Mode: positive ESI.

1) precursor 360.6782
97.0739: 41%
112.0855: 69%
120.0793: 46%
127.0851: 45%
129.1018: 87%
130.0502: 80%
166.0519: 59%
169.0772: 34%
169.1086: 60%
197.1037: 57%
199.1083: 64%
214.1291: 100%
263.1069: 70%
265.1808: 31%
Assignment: No confident formula. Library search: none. Elutes at 3.9 min.

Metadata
Species: Photorhabdus
Acquired on: impact
Preparation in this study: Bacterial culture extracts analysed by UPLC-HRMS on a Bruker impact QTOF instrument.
Project: Xenorhabdus Photorhabdus GoetheUni
